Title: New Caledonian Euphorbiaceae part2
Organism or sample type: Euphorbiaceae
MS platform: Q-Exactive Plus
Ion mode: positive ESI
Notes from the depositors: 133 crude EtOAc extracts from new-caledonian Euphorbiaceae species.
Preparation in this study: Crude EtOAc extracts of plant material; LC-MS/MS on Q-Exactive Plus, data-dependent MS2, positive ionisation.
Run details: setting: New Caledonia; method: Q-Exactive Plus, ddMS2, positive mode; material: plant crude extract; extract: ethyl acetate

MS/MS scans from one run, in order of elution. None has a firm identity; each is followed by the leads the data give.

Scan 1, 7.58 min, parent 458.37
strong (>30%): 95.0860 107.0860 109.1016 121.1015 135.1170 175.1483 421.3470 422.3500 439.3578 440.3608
Ion C30H49O3+, likely [M+H]+ of C30H48O3; structure open. What was isolated is the M+1 isotope of that ion. (p = 0.76)

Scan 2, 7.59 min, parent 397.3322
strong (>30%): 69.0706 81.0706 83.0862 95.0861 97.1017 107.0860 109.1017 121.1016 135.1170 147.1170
Small ions: 147.1170 C11H15+, 109.1017 C8H13+, 107.0860 C8H11+, 97.1017 C7H13+, 95.0861 C7H11+, 83.0862 C6H11+, 81.0706 C6H9+, 69.0706 C5H9+.

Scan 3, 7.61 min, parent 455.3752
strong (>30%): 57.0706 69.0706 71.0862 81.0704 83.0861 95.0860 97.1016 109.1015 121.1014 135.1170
Small ions: 109.1015 C8H13+, 97.1016 C7H13+, 95.0860 C7H11+, 83.0861 C6H11+, 81.0704 C6H9+, 71.0862 C5H11+, 69.0706 C5H9+, 57.0706 C4H9+.

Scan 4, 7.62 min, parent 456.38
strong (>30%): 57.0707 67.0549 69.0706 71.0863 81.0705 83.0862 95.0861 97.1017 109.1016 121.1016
Small ions: 109.1016 C8H13+, 97.1017 C7H13+, 95.0861 C7H11+, 83.0862 C6H11+, 81.0705 C6H9+, 71.0863 C5H11+, 69.0706 C5H9+, 67.0549 C5H7+.

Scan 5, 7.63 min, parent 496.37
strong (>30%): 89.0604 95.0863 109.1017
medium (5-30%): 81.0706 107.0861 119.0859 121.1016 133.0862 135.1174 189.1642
Small ions: 119.0859 C9H11+, 109.1017 C8H13+, 107.0861 C8H11+, 95.0863 C7H11+, 89.0604 C4H9O2+, 81.0706 C6H9+. Possible markers: 89.0604 (polyethylene glycol unit).

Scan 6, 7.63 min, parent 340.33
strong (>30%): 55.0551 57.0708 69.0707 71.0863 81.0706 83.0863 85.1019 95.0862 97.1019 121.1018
Small ions: 97.1019 C7H13+, 95.0862 C7H11+, 85.1019 C6H13+, 83.0863 C6H11+, 81.0706 C6H9+, 71.0863 C5H11+, 69.0707 C5H9+.

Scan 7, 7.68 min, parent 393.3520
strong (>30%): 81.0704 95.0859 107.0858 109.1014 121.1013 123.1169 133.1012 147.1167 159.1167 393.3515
Small ions: 159.1167 C12H15+, 147.1167 C11H15+, 123.1169 C9H15+, 109.1014 C8H13+, 107.0858 C8H11+, 95.0859 C7H11+, 81.0704 C6H9+.

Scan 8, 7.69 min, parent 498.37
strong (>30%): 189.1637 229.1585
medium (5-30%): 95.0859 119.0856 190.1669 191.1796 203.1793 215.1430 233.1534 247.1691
Small ions: 119.0856 C9H11+, 95.0859 C7H11+.
